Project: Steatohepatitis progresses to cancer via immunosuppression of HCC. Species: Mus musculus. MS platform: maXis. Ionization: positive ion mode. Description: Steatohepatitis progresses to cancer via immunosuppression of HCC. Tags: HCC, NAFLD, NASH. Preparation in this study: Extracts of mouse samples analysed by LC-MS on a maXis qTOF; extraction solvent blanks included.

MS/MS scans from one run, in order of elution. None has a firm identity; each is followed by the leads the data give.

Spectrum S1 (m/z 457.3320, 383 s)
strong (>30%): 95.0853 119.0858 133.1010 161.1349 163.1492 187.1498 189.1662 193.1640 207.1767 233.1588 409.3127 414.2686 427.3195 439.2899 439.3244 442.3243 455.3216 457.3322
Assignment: Ion formula C29H45O4+; adduct and structure open.

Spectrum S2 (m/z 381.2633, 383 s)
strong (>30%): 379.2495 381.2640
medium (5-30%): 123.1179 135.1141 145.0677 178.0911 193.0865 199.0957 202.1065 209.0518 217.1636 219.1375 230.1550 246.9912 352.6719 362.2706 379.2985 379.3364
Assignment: Best ion formula, uncertain: C22H37O5+. A better scan would help confirm this.

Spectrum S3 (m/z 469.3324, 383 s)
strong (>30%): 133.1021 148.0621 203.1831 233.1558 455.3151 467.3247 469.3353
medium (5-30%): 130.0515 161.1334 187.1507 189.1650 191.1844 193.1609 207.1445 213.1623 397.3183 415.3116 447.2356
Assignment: Best ion formula, uncertain: C30H45O4+.

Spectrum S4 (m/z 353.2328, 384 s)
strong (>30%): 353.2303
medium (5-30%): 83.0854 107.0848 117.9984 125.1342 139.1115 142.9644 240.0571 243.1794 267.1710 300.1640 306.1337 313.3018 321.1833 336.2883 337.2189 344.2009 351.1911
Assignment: Best ion formula, uncertain: C20H33O5+. This ion alone may not settle the call.

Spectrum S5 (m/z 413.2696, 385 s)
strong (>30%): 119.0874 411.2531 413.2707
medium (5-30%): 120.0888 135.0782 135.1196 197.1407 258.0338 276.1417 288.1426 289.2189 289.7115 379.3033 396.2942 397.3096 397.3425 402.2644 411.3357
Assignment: Best ion formula, uncertain: C24H38NaO4+. A better scan would help confirm this.

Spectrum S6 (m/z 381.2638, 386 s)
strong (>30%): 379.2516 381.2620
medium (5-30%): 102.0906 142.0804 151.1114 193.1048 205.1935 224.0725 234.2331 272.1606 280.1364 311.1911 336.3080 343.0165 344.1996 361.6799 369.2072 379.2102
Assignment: Best ion formula, uncertain: C22H37O5+. A better scan would help confirm this.

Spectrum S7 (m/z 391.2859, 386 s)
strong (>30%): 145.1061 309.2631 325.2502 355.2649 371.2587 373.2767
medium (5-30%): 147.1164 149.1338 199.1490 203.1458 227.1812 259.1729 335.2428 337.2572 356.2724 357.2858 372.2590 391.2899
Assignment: Ion formula C24H39O4+; adduct and structure open.

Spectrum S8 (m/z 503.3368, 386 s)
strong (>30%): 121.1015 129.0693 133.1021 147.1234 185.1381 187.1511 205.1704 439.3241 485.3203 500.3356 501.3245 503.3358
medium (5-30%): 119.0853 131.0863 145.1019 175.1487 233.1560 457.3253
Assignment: Best ion formula, uncertain: C30H47O6+.
